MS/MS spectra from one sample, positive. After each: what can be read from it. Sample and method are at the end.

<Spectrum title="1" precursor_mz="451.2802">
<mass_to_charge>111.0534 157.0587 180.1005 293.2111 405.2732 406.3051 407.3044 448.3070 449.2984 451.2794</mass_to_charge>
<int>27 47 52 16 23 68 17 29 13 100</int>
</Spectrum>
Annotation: Mass differences fit CH2O2 to 405.2732. No confident formula. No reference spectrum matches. Observed at 4.2 min.

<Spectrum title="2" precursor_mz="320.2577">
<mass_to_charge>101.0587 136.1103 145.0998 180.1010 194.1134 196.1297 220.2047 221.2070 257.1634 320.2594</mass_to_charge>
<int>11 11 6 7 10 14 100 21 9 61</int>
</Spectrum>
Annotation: Formula candidates: C20H34NO2+ (score 0.75, explains 66%). If right, neutral C20H33NO2, [M+H]+. If C20H34NO2+: main product ions: 220.2047 C15H26N+, 196.1297 C11H18NO2+, 194.1134 C11H16NO2+, 180.1010 C10H14NO2+, 145.0998 C11H13+, 136.1103 C9H14N+, 101.0587 C5H9O2+. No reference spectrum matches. Observed at 4.3 min.

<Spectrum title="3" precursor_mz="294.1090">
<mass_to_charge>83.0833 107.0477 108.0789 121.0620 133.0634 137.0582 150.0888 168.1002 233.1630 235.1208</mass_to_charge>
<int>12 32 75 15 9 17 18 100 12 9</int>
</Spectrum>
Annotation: Likely Piperyline, O=C(C=CC=Cc1ccc2c(c1)OCO2)N1CCCC1 (C16H17NO3, [M+Na]+). This ion alone may not settle the call. (p = 0.85). Observed at 4.4 min.
Annotated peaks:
  168.1002 C9H14NO2+
  137.0582 C8H9O2+
  133.0634 C9H9O+
  107.0477 C7H7O+
  83.0833 C6H11+

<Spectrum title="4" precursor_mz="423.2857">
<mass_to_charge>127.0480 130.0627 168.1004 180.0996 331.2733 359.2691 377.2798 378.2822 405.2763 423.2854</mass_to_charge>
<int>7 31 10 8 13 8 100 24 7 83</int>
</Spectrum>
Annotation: Ion C23H39N2O5+, likely [M+H]+ of C23H38N2O5; structure open. (p = 0.90). Observed at 4.5 min.
Annotated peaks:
  423.2854 C23H39N2O5+ (precursor)
  377.2798 C22H37N2O3+ (loss of CH2O2)
  359.2691 C22H35N2O2+ (loss of CH2O2 + H2O)
  331.2733 C21H35N2O+ (loss of C2H4O4)
  180.0996 C10H14NO2+
  168.1004 C9H14NO2+
  130.0627 C9H8N+
  127.0480 C5H7N2O2+

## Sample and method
Source: Homo sapiens
Acquired on: maXis
Study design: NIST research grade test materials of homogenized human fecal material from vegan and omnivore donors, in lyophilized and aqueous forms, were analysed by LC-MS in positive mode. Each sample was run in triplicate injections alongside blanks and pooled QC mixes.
Sample metadata: method: positive polarity, maXis Q-TOF; material: homogenized human fecal material
Study: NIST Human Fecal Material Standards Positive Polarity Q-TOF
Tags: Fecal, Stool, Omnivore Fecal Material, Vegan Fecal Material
